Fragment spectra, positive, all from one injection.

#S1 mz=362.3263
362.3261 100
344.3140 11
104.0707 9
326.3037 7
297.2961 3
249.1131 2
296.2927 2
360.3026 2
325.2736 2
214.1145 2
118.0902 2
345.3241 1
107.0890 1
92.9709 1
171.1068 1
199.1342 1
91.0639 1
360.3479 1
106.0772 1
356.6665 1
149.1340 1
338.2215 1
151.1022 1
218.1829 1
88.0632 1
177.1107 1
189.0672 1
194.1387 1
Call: Precursor loses H2O to 344.3140, 2 H2O to 326.3037. Fragments: 344.3140 C20H42NO3+, 326.3037 C20H40NO2+, 194.1387 C8H20NO4+, 104.0707 C4H10NO2+. Tentative composition C20H44NO4+. tR 332 s.

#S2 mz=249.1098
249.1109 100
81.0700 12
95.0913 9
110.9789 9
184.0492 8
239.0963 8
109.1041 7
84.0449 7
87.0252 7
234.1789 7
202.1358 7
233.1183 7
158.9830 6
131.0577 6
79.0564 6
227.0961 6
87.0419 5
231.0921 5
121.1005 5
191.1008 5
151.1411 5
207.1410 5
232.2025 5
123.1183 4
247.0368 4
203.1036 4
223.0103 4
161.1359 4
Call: Precursor loses CH2O2 to 203.1036. Tentative composition C12H18NaO4+. A better scan would help confirm this. tR 322 s.

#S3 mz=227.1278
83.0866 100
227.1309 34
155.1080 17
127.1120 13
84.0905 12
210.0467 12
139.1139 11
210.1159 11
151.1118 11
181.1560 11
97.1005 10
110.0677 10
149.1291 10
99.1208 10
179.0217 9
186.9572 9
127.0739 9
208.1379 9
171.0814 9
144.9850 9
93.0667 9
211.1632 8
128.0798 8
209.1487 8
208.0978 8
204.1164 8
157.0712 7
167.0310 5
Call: Assigned ions: 151.1118 C10H15O+, 127.1120 C8H15O+, 97.1005 C7H13+, 83.0866 C6H11+. Likely formula C12H18O4 ([M+H]+, ion C12H19O4+). tR 321 s.

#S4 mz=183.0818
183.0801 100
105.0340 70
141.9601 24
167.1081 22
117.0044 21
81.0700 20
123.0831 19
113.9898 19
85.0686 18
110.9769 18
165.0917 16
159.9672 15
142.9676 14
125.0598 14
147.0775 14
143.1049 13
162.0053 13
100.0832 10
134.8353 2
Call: Precursor loses C6H6 to 105.0340. Tentative composition C13H11O+. This spectrum alone may not be enough to confirm it. Some main peaks are unassigned, so the spectrum may be mixed. tR 334 s.

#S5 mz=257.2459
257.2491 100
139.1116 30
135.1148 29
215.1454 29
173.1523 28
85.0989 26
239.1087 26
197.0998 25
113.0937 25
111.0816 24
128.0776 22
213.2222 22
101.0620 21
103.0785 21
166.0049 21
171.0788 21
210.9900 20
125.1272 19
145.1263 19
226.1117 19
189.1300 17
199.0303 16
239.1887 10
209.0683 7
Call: Tentative composition C16H33O2+. A better scan would help confirm this. Some main peaks are unassigned, so the spectrum may be mixed. tR 338 s.

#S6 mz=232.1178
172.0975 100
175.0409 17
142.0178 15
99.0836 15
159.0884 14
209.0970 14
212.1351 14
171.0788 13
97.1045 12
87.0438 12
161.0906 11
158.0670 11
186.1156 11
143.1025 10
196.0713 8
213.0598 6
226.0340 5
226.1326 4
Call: Precursor loses C2H4O2 to 172.0975. Peaks explained: 172.0975 C8H14NO3+, 87.0438 C4H7O2+. Tentative composition C10H18NO5+. tR 340 s.

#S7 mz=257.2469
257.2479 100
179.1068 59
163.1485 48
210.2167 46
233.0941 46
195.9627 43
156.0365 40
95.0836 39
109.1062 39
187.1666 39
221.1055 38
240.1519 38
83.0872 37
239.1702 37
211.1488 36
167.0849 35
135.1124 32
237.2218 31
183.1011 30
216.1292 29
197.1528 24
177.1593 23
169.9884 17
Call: Tentative composition C16H33O2+. A better scan would help confirm this. Some main peaks are unassigned, so the spectrum may be mixed. tR 335 s.

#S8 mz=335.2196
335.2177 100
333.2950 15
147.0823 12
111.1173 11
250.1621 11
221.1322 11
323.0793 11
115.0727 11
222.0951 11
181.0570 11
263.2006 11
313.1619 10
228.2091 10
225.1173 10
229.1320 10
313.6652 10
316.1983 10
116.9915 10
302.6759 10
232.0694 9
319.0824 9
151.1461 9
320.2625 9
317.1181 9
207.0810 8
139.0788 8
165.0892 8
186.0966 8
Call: Tentative composition C18H32NaO4+. A better scan would help confirm this. tR 333 s.

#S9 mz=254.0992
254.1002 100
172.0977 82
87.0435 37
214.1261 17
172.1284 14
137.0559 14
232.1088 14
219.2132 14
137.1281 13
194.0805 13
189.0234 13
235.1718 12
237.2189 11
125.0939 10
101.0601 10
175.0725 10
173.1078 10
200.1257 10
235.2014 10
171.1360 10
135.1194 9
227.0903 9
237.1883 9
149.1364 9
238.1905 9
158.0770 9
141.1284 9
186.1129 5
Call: Tentative composition C10H17NNaO5+. This ion alone may not settle the call. tR 339 s.

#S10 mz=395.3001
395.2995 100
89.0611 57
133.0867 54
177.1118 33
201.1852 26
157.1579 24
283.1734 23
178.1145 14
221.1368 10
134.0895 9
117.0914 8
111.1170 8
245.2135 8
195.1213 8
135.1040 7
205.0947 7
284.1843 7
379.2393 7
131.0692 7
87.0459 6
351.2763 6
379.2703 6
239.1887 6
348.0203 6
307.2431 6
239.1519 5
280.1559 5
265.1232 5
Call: Likely formula C20H42O7 ([M+H]+, ion C20H43O7+). A better scan would help confirm this. tR 325 s.
Structure candidates for C20H42O7 [M+H]+, most likely first: CCCCCCCCOCCOCCOCCOCCOCCOCCO, p=28% | CCCCCCC(C)OCCOCCOCCOCCOCCOCCO, p=4% | CCCC(CCC)COCCOCCOCCOCCOCCOCCO, p=3% | CCCCC(CC)COCCOCCOCCOCCOCCOCCO, p=3% | other, p=62%

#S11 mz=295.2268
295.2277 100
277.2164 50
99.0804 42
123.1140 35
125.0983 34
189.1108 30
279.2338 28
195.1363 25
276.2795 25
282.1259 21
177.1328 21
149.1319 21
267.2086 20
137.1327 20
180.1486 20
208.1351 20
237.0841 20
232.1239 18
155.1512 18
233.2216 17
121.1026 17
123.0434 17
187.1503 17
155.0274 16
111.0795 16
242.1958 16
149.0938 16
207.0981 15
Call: Precursor loses H2O to 277.2164. Fragment formulas: 277.2164 C18H29O2+, 149.1319 C11H17+, 137.1327 C10H17+, 99.0804 C6H11O+. Ion formula C18H31O3+; adduct and structure open. Some main peaks are unassigned, so the spectrum may be mixed. tR 331 s.

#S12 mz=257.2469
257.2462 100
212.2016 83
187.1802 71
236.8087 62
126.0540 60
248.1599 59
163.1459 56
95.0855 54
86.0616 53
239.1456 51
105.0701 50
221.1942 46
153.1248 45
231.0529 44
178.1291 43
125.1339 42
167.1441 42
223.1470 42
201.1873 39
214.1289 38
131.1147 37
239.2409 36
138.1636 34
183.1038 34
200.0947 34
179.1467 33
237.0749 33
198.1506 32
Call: Tentative composition C16H33O2+. A better scan would help confirm this. Some main peaks are unassigned, so the spectrum may be mixed. tR 336 s.

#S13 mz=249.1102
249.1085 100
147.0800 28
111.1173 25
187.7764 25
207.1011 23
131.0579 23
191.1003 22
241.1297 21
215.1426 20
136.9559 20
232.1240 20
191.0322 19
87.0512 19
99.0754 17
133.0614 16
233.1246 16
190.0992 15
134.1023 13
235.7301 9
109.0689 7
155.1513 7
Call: Fragments: 207.1011 C12H15O3+, 147.0800 C10H11O+, 111.1173 C8H15+. Tentative composition C12H18NaO4+. tR 332 s.

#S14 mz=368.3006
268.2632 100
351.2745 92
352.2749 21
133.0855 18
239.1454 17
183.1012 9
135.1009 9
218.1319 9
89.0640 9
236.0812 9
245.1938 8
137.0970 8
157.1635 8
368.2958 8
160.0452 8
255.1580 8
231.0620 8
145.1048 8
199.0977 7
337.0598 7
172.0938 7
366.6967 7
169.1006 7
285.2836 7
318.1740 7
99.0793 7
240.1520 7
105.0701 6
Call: Precursor loses NH3 to 351.2745. Ion formula C18H42NO6+; adduct and structure open. A better scan would help confirm this. tR 325 s.

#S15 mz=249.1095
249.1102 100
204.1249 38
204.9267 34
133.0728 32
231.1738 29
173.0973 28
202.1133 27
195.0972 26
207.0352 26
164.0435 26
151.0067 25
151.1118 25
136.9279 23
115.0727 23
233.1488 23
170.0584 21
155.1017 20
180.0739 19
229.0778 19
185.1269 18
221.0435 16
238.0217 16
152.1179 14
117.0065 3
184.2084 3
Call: Tentative composition C12H18NaO4+. A better scan would help confirm this. Some main peaks are unassigned, so the spectrum may be mixed. tR 331 s.

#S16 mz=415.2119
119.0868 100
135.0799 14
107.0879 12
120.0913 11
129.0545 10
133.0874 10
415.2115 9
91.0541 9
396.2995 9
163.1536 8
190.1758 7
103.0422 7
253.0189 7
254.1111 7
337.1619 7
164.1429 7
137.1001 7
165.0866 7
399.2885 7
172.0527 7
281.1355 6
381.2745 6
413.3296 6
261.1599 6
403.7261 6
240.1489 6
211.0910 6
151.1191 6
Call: Fragments: 135.0799 C9H11O+, 129.0545 C6H9O3+, 91.0541 C7H7+. Likely formula C24H30O6 ([M+H]+, ion C24H31O6+). tR 328 s.

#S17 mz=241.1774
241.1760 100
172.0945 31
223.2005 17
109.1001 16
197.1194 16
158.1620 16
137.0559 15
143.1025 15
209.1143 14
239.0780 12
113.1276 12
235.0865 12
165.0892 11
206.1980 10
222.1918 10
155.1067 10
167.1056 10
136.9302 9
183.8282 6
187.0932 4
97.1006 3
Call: Tentative composition C12H26NaO3+. A better scan would help confirm this. tR 339 s.

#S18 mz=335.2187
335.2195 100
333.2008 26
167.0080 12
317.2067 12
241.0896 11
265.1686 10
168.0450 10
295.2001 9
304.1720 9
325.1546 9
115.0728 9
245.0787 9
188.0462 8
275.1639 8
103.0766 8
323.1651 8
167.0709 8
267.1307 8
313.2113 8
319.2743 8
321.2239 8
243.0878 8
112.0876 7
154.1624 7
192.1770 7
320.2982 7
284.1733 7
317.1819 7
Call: Precursor loses H2O to 317.2067. Tentative composition C18H32NaO4+. A better scan would help confirm this. tR 332 s.

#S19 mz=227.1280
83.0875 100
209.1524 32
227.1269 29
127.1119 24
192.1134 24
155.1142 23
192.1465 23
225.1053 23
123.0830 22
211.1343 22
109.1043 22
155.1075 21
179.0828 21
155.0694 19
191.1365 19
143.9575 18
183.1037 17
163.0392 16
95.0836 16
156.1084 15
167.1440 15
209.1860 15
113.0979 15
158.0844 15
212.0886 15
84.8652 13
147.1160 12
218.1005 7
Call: Ion formula C12H19O4+; adduct and structure open. A better scan would help confirm this. Some main peaks are unassigned, so the spectrum may be mixed. tR 323 s.

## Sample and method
Source: Homo sapiens
Acquired on: maXis
Preparation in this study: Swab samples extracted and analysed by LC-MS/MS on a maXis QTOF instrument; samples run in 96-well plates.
Material: skin of right hand
Study: Amazon skin and environmental samples
Keywords: Amazon, skin, environment
Accession: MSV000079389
